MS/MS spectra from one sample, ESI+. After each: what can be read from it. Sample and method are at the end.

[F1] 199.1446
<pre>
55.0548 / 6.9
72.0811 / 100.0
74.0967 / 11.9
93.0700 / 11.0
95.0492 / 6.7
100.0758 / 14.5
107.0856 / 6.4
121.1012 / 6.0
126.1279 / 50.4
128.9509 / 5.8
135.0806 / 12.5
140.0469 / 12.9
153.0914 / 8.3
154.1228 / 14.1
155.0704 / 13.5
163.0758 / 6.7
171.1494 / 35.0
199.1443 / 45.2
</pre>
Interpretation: Ion C10H19N2O2+, likely [M+H]+ of C10H18N2O2; structure open. Class: Carboxylic acids and derivatives. It comes off at 126 s.
Ranked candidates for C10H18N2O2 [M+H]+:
- 3,6-Diisopropylpiperazine-2,5-dione, CC(C)C1NC(=O)C(C(C)C)NC1=O (0.50)
- not listed (0.50)
Assigned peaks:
- 55.0548 = C4H7+
- 72.0811 = C4H10N+
- 74.0967 = C4H12N+
- 93.0700 = C7H9+
- 95.0492 = C6H7O+
- 100.0758 = C5H10NO+
- 107.0856 = C8H11+
- 126.1279 = C8H16N+
- 135.0806 = C9H11O+
- 153.0914 = C9H13O2+
- 154.1228 = C9H16NO+
- 171.1494 = C9H19N2O+
- 199.1443 = precursor

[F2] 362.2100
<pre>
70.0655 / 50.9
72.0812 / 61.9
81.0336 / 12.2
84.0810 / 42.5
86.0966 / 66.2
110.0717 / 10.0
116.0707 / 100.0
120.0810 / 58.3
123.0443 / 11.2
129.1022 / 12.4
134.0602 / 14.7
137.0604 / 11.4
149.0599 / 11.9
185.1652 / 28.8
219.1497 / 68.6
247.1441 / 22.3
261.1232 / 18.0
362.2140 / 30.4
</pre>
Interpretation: Ion C16H32N3O4S+, likely [M+H]+ of C16H31N3O4S; structure open. A better scan would help confirm this. It comes off at 127 s.
Assigned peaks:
- 70.0655 = C4H8N+
- 72.0812 = C4H10N+
- 81.0336 = C5H5O+
- 84.0810 = C5H10N+
- 86.0966 = C5H12N+
- 110.0717 = C5H8N3+
- 116.0707 = C5H10NO2+
- 120.0810 = C8H10N+
- 123.0443 = C7H7O2+
- 129.1022 = C6H13N2O+
- 134.0602 = C8H8NO+
- 137.0604 = C8H9O2+
- 149.0599 = C9H9O2+
- 185.1652 = C10H21N2O+
- 219.1497 = C13H19N2O+
- 247.1441 = C14H19N2O2+
- 362.2140 = precursor

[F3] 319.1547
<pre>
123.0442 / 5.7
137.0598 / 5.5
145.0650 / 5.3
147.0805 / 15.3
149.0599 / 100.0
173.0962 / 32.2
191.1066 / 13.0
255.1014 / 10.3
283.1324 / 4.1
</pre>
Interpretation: Tentative composition C18H23O5+. It comes off at 130 s.
Assigned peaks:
- 123.0442 = C7H7O2+
- 137.0598 = C8H9O2+
- 145.0650 = C10H9O+
- 147.0805 = C10H11O+
- 149.0599 = C9H9O2+
- 173.0962 = C12H13O+
- 191.1066 = C12H15O2+
- 255.1014 = C16H15O3+
- 283.1324 = C18H19O3+

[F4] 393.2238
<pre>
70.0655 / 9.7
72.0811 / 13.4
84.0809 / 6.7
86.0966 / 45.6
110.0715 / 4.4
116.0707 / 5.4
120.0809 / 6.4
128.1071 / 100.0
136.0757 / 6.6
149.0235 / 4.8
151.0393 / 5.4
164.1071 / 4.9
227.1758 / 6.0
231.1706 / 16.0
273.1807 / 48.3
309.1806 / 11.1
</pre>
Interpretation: Ion C17H33N2O8+, likely [M+H]+ of C17H32N2O8; structure open. A better scan would help confirm this. It comes off at 130 s.
Assigned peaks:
- 70.0655 = C4H8N+
- 72.0811 = C4H10N+
- 84.0809 = C5H10N+
- 86.0966 = C5H12N+
- 116.0707 = C5H10NO2+
- 120.0809 = C8H10N+
- 128.1071 = C7H14NO+
- 136.0757 = C8H10NO+
- 149.0235 = C8H5O3+
- 151.0393 = C8H7O3+
- 164.1071 = C10H14NO+
- 227.1758 = C12H23N2O2+
- 231.1706 = C11H23N2O3+
- 273.1807 = C13H25N2O4+
- 309.1806 = C16H25N2O4+

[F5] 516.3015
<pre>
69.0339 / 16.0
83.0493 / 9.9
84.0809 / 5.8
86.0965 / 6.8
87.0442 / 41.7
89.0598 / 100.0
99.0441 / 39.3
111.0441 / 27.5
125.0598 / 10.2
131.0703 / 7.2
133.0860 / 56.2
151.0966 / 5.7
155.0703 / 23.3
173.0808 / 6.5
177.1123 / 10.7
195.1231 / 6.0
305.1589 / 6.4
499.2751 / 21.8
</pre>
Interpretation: Tentative composition C22H46NO12+. It comes off at 132 s.
Ranked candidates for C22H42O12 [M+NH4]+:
- OCCOCCOCCOCCOC1COC2C(OCCOCCOCCOCCO)COC12 (0.28)
- O=C(CCCCC(=O)OCCOCCOCCOCCO)OCCOCCOCCOCCO (0.06)
- OCCOCCOCCOCCOCCOC1COC2C(OCCOCCOCCO)COC12 (in silico) (0.03)
- not listed (0.63)
Assigned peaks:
- 69.0339 = C4H5O+
- 83.0493 = C5H7O+
- 87.0442 = C4H7O2+
- 89.0598 = C4H9O2+
- 99.0441 = C5H7O2+
- 111.0441 = C6H7O2+
- 125.0598 = C7H9O2+
- 131.0703 = C6H11O3+
- 133.0860 = C6H13O3+
- 151.0966 = C6H15O4+
- 155.0703 = C8H11O3+
- 173.0808 = C8H13O4+
- 177.1123 = C8H17O4+
- 195.1231 = C8H19O5+
- 499.2751 = C22H43O12+

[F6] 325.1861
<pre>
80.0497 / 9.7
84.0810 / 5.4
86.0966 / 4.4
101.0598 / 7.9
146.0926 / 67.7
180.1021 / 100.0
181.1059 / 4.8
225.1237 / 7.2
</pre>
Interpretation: Small ions: 84.0810 C5H10N+, 80.0497 C5H6N+. Ranked ion formulas (unconfirmed): C15H25N4O4+ (score 0.15, explains 94%). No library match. It comes off at 127 s.

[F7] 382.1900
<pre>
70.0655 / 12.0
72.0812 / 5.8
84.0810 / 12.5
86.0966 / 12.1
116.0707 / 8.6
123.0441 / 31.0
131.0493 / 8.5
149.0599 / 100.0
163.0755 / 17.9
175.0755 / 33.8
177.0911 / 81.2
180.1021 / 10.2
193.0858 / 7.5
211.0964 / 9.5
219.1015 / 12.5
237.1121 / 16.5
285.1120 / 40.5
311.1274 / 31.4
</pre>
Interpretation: Small ions: 116.0707 C5H10NO2+, 86.0966 C5H12N+, 84.0810 C5H10N+, 72.0812 C4H10N+, 70.0655 C4H8N+. No confident formula. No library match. It comes off at 129 s.

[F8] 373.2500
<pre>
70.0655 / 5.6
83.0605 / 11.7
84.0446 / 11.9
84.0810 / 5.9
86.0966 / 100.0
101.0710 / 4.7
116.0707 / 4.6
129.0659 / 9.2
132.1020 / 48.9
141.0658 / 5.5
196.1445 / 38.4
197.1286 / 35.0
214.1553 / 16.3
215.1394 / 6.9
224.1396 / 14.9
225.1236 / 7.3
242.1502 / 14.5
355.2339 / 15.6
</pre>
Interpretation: Small ions: 86.0966 C5H12N+, 84.0810 C5H10N+, 84.0446 C4H6NO+, 83.0605 C4H7N2+, 70.0655 C4H8N+. Ranked ion formulas (unconfirmed): C22H33N2O3+ (score 0.43, explains 90%); C19H37N2O3S+ (score 0.21, explains 90%). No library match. It comes off at 134 s.

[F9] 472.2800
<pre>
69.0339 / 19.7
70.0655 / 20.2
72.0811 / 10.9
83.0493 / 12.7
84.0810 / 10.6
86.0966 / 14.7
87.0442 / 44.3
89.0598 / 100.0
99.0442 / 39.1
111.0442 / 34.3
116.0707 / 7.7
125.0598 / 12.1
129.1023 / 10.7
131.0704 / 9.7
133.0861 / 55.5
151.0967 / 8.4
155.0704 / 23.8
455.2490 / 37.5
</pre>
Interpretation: Small ions: 116.0707 C5H10NO2+, 89.0598 C4H9O2+, 87.0442 C4H7O2+, 86.0966 C5H12N+, 84.0810 C5H10N+, 72.0811 C4H10N+, 70.0655 C4H8N+. No confident formula. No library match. It comes off at 125 s.

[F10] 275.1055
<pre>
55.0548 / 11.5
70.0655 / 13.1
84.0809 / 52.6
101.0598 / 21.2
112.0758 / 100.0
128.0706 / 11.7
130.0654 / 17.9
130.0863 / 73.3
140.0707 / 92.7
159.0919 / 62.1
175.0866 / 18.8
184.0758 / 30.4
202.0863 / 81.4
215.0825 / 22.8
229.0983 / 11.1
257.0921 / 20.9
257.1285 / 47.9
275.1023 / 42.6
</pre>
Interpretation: Small ions: 130.0654 C9H8N+, 84.0809 C5H10N+, 70.0655 C4H8N+, 55.0548 C4H7+. No confident formula. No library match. It comes off at 124 s.

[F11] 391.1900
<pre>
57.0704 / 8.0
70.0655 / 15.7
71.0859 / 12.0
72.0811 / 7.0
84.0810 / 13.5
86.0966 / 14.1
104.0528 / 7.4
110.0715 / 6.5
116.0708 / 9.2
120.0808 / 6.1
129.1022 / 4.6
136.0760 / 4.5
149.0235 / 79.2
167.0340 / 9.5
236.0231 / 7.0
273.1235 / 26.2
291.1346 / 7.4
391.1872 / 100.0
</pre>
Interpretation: Small ions: 120.0808 C8H10N+, 116.0708 C5H10NO2+, 86.0966 C5H12N+, 84.0810 C5H10N+, 72.0811 C4H10N+, 71.0859 C5H11+, 70.0655 C4H8N+, 57.0704 C4H9+. Ranked ion formulas (unconfirmed): C17H31N2O6S+ (score 0.46, explains 100%). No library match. It comes off at 127 s.

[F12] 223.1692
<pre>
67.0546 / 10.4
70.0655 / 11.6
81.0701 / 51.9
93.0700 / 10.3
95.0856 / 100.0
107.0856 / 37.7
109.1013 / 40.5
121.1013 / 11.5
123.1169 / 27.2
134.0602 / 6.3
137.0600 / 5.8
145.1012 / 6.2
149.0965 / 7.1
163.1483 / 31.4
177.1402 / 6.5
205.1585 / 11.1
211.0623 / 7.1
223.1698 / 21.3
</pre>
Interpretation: Mass differences fit H2O to 205.1585, C2H4O2 to 163.1483. Small ions: 163.1483 C12H19+, 123.1169 C9H15+, 109.1013 C8H13+, 107.0856 C8H11+, 95.0856 C7H11+, 93.0700 C7H9+, 81.0701 C6H9+, 67.0546 C5H7+. No confident formula. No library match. It comes off at 129 s.

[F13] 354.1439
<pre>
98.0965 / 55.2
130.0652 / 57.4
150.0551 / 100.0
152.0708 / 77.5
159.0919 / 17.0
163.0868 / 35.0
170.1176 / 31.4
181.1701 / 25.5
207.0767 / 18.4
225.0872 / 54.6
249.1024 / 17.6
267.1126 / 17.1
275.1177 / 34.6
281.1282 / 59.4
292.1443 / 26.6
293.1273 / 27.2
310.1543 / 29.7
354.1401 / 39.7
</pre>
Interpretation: Ion C19H20N3O4+, likely [M+H]+ of C19H19N3O4; structure open. It comes off at 127 s.
Ranked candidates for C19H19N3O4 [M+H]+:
- Cc1ncc(CO)c(C2NC(C(=O)O)Cc3c2[nH]c2ccccc32)c1O (0.46)
- Cc1ncc(CO)c(C=NC(Cc2c[nH]c3ccccc23)C(=O)O)c1O (0.09)
- O=C(O)C1=CC(=CC=NC(Cc2c[nH]c3ccccc23)C(=O)O)CCN1 (0.03)
- not listed (0.42)
Assigned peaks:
- 98.0965 = C6H12N+
- 130.0652 = C9H8N+
- 150.0551 = C8H8NO2+
- 152.0708 = C8H10NO2+
- 159.0919 = C10H11N2+
- 163.0868 = C9H11N2O+
- 207.0767 = C10H11N2O3+
- 225.0872 = C10H13N2O4+
- 249.1024 = C16H13N2O+
- 267.1126 = C16H15N2O2+
- 275.1177 = C18H15N2O+
- 281.1282 = C17H17N2O2+
- 292.1443 = C18H18N3O+
- 293.1273 = C18H17N2O2+
- 310.1543 = C18H20N3O2+

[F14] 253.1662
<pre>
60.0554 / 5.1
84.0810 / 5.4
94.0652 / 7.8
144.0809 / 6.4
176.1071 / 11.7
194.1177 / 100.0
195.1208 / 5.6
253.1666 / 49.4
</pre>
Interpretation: Tentative composition C12H21N4O2+. It comes off at 124 s.
Assigned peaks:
- 84.0810 = C5H10N+
- 94.0652 = C6H8N+
- 144.0809 = C10H10N+
- 176.1071 = C11H14NO+
- 194.1177 = C11H16NO2+
- 253.1666 = precursor

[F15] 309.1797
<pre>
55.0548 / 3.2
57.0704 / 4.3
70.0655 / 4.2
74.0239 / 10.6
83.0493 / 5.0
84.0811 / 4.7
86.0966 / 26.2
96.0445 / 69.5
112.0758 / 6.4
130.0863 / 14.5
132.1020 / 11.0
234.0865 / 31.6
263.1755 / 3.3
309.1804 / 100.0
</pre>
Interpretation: Tentative composition C16H25N2O4+. Class: Carboxylic acids and derivatives. It comes off at 134 s.
Assigned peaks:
- 55.0548 = C4H7+
- 57.0704 = C4H9+
- 70.0655 = C4H8N+
- 74.0239 = C2H4NO2+
- 83.0493 = C5H7O+
- 84.0811 = C5H10N+
- 86.0966 = C5H12N+
- 96.0445 = C5H6NO+
- 112.0758 = C6H10NO+
- 130.0863 = C6H12NO2+
- 132.1020 = C6H14NO2+
- 263.1755 = C15H23N2O2+
- 309.1804 = precursor

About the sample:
Organism or sample type: Homo sapiens
Instrument: Q Exactive
Preparation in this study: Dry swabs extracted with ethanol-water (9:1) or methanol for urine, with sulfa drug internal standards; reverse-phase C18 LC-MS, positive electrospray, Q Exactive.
Clinical group: healthy
Method: C18 positive ESI, Q Exactive
Extract: ethanol-water (9:1)
Material: feces
Project: Amerindians UrbanizationGradient
